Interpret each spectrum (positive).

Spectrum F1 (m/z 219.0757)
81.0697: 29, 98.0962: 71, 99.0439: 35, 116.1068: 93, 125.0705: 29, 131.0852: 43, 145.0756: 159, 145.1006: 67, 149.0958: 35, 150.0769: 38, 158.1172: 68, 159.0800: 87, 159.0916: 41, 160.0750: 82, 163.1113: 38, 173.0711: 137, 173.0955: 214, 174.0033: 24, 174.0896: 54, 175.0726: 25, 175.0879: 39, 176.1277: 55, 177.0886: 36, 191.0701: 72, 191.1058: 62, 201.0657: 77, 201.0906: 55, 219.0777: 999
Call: Neutral losses: H2O to 201.0657, CH2O2 to 173.0711, C2H2O3 to 145.0756. By mass alone: 159.0916 C10H11N2+, 150.0769 C6H8N5+, 145.0756 C9H9N2+, 131.0852 C10H11+, 125.0705 C6H9N2O+, 99.0439 C5H7O2+, 81.0697 C6H9+. Often a marker: 159.0916 (tryptophan immonium); isomers are possible. Retention time: 2.9 min.

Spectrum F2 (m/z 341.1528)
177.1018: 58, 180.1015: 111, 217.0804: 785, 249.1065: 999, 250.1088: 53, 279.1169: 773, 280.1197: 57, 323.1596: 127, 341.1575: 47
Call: C11H22N6NaO5+; most likely C11H22N6O5 as [M+Na]+. No structure assigned. Retention time: 2.9 min.
Ranked candidates for C11H22N6O5 [M+Na]+: COCNc1nc(N(CO)COC)nc(N(CO)COC)n1 (0.20) | COCN(CO)c1nc(NCO)nc(N(COC)COC)n1 (0.17) | none of these (0.63)
Peak formulas, by exact mass: 341.1575 C11H22N6NaO5+ precursor | 279.1169 C9H16N6NaO3+ loss of C2H6O2 | 249.1065 C8H14N6NaO2+ loss of C3H8O3 | 217.0804 C6H11N5O4+•

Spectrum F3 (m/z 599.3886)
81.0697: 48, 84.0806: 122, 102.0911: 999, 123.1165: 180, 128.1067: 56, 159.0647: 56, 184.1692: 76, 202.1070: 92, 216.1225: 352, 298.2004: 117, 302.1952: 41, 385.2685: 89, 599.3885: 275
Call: Tentative formulas, best first: C31H55N2O9+ 0.65. Assuming C31H55N2O9+: main product ions: 385.2685 C20H37N2O5+, 302.1952 C15H28NO5+, 298.2004 C16H28NO4+, 216.1225 C10H18NO4+, 202.1070 C9H16NO4+, 184.1692 C11H22NO+, 159.0647 C7H11O4+, 128.1067 C7H14NO+, 123.1165 C9H15+, 102.0911 C5H12NO+, 84.0806 C5H10N+, 81.0697 C6H9+. Retention time: 3.0 min.

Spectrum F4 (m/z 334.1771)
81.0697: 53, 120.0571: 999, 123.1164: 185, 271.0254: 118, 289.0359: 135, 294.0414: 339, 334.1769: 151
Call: By mass alone: 123.1164 C9H15+, 81.0697 C6H9+. Retention time: 2.9 min.

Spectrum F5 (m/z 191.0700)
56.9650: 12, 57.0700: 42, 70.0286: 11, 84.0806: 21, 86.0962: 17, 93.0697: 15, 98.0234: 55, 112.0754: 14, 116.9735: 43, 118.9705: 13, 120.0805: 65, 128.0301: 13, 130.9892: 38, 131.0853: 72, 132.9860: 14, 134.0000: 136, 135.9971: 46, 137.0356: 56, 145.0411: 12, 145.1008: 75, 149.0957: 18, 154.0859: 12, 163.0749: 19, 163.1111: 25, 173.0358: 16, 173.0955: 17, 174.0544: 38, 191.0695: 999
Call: Neutral losses: CO to 163.0749. By mass alone: 131.0853 C10H11+, 112.0754 C6H10NO+, 93.0697 C7H9+, 86.0962 C5H12N+, 84.0806 C5H10N+, 70.0286 C3H4NO+, 57.0700 C4H9+. Often a marker: 84.0806 (lysine or pipecolate immonium); isomers are possible. Retention time: 2.9 min.

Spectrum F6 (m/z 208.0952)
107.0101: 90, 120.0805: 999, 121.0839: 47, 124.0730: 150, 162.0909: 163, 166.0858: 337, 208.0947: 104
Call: [M+H]+ of C11H13NO3, probably N-acetylphenylalanine, CC(=O)NC(Cc1ccccc1)C(=O)O. Class: Carboxylic acids and derivatives. Retention time: 2.9 min.
Ranked candidates for C11H13NO3 [M+H]+: N-acetylphenylalanine, CC(=O)NC(Cc1ccccc1)C(=O)O (0.84) | none of these (0.16)
Peak formulas, by exact mass: 208.0947 C11H14NO3+ precursor | 166.0858 C9H12NO2+ loss of C2H2O | 162.0909 C10H12NO+ loss of CH2O2 | 120.0805 C8H10N+ phenylalanine immonium

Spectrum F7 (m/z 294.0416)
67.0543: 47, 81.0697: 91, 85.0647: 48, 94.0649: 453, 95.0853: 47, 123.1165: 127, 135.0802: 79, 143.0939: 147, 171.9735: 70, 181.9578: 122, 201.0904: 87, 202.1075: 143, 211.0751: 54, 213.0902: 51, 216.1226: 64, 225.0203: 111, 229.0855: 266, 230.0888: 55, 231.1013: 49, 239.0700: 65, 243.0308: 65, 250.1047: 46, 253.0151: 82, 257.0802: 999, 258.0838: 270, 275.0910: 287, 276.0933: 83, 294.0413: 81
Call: By mass alone: 135.0802 C9H11O+, 94.0649 C6H8N+, 81.0697 C6H9+. Retention time: 3.0 min.

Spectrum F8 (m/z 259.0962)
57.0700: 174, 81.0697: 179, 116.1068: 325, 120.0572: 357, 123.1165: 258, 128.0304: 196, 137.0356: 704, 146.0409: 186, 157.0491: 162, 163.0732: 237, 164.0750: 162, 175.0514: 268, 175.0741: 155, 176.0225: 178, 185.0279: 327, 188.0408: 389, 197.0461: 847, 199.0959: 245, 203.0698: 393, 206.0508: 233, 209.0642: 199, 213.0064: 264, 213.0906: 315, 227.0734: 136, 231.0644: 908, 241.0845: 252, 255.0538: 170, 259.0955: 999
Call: Neutral losses: C2H4 to 231.0644, CH2O2 to 213.0906. By mass alone: 116.1068 C6H14NO+, 81.0697 C6H9+, 57.0700 C4H9+. Retention time: 2.9 min.

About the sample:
Species: Alternaria
Instrument: Q Exactive
Study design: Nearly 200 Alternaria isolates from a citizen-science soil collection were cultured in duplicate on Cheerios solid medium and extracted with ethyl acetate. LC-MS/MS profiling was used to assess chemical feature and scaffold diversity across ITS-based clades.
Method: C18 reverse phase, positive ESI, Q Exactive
Material: fungal culture extract
Time: 3 weeks
Extract: ethyl acetate
Data set: Chemical and Genetic Fungal Diversity
Keywords: LCMS, ALTERNARIA
